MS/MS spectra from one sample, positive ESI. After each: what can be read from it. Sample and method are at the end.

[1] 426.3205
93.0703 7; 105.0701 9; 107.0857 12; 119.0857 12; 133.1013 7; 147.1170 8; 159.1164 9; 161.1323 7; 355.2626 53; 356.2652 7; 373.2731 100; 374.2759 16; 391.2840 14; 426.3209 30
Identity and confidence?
Composition C24H44NO5+; not identified further. Elutes at 7.9 min.

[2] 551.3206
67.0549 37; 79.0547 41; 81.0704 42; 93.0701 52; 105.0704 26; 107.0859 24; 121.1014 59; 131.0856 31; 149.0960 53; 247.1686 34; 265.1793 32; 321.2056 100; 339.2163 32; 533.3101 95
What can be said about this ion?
By mass alone: 149.0960 C10H13O+, 131.0856 C10H11+, 121.1014 C9H13+, 107.0859 C8H11+, 105.0704 C8H9+, 93.0701 C7H9+, 81.0704 C6H9+, 79.0547 C6H7+. Elutes at 8.1 min.

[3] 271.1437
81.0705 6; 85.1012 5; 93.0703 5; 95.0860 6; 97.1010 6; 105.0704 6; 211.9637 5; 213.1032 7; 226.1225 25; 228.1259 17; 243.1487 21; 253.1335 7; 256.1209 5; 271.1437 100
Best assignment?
Ion formula probably C16H19N2O2+. Estimated probability 0.75. Elutes at 8.4 min.
Peak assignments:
  271.1437 C16H19N2O2+ precursor
  256.1209 C15H16N2O2+•
  253.1335 C16H17N2O+ (H2O lost)
  243.1487 C15H19N2O+ (CO lost)
  228.1259 C14H16N2O+•
  226.1225 C15H16NO+ (CH3NO lost)
  213.1032 C13H13N2O+ (C3H6O lost)
  105.0704 C8H9+
  97.1010 C7H13+
  95.0860 C7H11+
  93.0703 C7H9+
  85.1012 C6H13+
  81.0705 C6H9+

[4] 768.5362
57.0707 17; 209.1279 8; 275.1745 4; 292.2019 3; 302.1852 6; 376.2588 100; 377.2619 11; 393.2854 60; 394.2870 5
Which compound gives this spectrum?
Tentatively CC(C)(C)C(=O)Nc1cc(NC(=O)C(C)(C)C)cc(NC(=O)C(C)(C)C)c1 (C21H33N3O3, [2M+NH4]+). Class: Benzene and substituted derivatives. Another ion of the same compound would help confirm this. Estimated probability 0.60. Elutes at 8.5 min.
Peak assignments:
  376.2588 C19H32N6O2+•
  57.0707 C4H9+

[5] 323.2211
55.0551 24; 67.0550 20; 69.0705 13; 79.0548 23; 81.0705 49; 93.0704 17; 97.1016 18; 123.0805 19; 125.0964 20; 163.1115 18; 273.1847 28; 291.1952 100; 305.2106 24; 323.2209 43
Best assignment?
Tentatively the lipid FA 18:4;O2 methyl ester (C19H30O4, [M+H]+). Estimated probability 0.67. Elutes at 8.5 min.
Peak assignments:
  323.2209 C19H31O4+ precursor
  291.1952 C18H27O3+ (CH4O lost)
  273.1847 C18H25O2+ (CH6O2 lost)
  163.1115 C11H15O+
  125.0964 C8H13O+
  123.0805 C8H11O+
  97.1016 C7H13+
  93.0704 C7H9+
  81.0705 C6H9+
  79.0548 C6H7+
  69.0705 C5H9+
  67.0550 C5H7+
  55.0551 C4H7+

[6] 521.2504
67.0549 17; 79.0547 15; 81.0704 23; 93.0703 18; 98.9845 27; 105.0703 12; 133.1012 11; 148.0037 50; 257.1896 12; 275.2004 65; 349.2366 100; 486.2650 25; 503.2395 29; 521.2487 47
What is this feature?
Ion formula probably C24H42O10P+. Estimated probability 0.63. Elutes at 8.6 min.
Peak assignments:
  521.2487 C24H42O10P+ precursor
  275.2004 C18H27O2+
  257.1896 C18H25O+
  133.1012 C10H13+
  105.0703 C8H9+
  98.9845 H4O4P+
  93.0703 C7H9+
  81.0704 C6H9+
  79.0547 C6H7+
  67.0549 C5H7+

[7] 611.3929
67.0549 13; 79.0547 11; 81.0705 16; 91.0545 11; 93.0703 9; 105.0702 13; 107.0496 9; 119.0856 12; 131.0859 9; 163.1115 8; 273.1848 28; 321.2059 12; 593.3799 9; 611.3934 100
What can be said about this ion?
Ion formula probably C37H55O7+. Estimated probability 0.54. Elutes at 8.9 min.
Peak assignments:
  611.3934 C37H55O7+ precursor
  321.2059 C19H29O4+
  273.1848 C18H25O2+
  163.1115 C11H15O+
  131.0859 C10H11+
  119.0856 C9H11+
  107.0496 C7H7O+
  105.0702 C8H9+
  93.0703 C7H9+
  91.0545 C7H7+
  81.0705 C6H9+
  79.0547 C6H7+
  67.0549 C5H7+

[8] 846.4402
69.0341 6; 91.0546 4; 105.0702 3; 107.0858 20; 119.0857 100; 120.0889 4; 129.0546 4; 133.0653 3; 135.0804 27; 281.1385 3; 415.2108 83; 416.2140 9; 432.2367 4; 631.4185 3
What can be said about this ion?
By mass alone: 135.0804 C9H11O+, 119.0857 C9H11+, 107.0858 C8H11+, 69.0341 C4H5O+. Elutes at 9.1 min.

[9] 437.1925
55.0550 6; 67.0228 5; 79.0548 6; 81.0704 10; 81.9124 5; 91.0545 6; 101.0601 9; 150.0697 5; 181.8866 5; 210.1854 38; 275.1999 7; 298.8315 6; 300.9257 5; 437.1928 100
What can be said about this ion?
By mass alone: 101.0601 C5H9O2+, 91.0545 C7H7+, 81.0704 C6H9+, 79.0548 C6H7+. Possible markers: 91.0545 (benzyl or tropylium). Elutes at 9.1 min.

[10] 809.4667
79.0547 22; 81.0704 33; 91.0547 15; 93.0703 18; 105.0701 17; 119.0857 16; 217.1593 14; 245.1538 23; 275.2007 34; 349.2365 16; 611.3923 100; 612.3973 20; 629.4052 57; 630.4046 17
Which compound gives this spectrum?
Composition C43H69O14+; not identified further. Estimated probability 0.94. Elutes at 9.3 min.
Peak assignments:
  629.4052 C37H57O8+
  275.2007 C18H27O2+
  245.1538 C16H21O2+
  217.1593 C15H21O+
  119.0857 C9H11+
  105.0701 C8H9+
  93.0703 C7H9+
  91.0547 C7H7+
  81.0704 C6H9+
  79.0547 C6H7+

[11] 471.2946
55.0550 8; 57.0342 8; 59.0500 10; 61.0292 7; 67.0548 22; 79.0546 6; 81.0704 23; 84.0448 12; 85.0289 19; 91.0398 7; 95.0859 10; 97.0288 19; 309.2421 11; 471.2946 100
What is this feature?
Ion formula probably C25H43O8+. Estimated probability 0.74. Elutes at 9.5 min.
Peak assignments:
  471.2946 C25H43O8+ precursor
  309.2421 C19H33O3+
  97.0288 C5H5O2+
  95.0859 C7H11+
  91.0398 C3H7O3+
  85.0289 C4H5O2+
  81.0704 C6H9+
  79.0546 C6H7+
  67.0548 C5H7+
  61.0292 C2H5O2+
  59.0500 C3H7O+
  57.0342 C3H5O+
  55.0550 C4H7+

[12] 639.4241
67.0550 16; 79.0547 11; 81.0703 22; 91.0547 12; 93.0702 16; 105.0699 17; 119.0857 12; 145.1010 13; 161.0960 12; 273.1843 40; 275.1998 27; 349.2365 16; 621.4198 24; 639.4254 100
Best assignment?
Ion formula probably C39H59O7+. Estimated probability 0.50. Elutes at 9.6 min.
Peak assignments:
  639.4254 C39H59O7+ precursor
  161.0960 C11H13O+
  145.1010 C11H13+
  119.0857 C9H11+
  105.0699 C8H9+
  93.0702 C7H9+
  91.0547 C7H7+
  81.0703 C6H9+
  79.0547 C6H7+
  67.0550 C5H7+

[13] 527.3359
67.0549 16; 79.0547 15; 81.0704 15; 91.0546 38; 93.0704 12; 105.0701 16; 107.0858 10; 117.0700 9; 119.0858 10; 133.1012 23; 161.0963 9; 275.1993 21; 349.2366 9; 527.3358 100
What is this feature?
Ion formula probably C32H47O6+. Estimated probability 0.59. Elutes at 9.6 min.
Peak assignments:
  527.3358 C32H47O6+ precursor
  161.0963 C11H13O+
  133.1012 C10H13+
  119.0858 C9H11+
  117.0700 C9H9+
  107.0858 C8H11+
  105.0701 C8H9+
  93.0704 C7H9+
  91.0546 C7H7+
  81.0704 C6H9+
  79.0547 C6H7+
  67.0549 C5H7+

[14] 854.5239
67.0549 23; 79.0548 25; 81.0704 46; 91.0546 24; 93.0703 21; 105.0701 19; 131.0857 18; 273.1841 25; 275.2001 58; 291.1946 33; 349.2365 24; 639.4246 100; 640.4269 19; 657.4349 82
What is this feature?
By mass alone: 131.0857 C10H11+, 105.0701 C8H9+, 93.0703 C7H9+, 91.0546 C7H7+, 81.0704 C6H9+, 79.0548 C6H7+, 67.0549 C5H7+. Possible markers: 91.0546 (benzyl or tropylium). Elutes at 9.7 min.

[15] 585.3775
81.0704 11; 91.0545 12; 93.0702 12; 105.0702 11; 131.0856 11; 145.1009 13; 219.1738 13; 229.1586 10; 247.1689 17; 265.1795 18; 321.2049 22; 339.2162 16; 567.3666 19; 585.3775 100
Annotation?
Composition C35H53O7+; not identified further. Estimated probability 0.93. Elutes at 9.8 min.
Peak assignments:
  585.3775 C35H53O7+ precursor
  339.2162 C19H31O5+
  265.1795 C16H25O3+
  247.1689 C16H23O2+
  229.1586 C16H21O+
  219.1738 C15H23O+
  145.1009 C11H13+
  131.0856 C10H11+
  105.0702 C8H9+
  93.0702 C7H9+
  91.0545 C7H7+
  81.0704 C6H9+

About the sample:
Run type: pooled QC
Project: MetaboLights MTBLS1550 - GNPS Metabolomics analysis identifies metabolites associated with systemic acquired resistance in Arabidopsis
Tags: GNPS Metabolomics MetaboLights
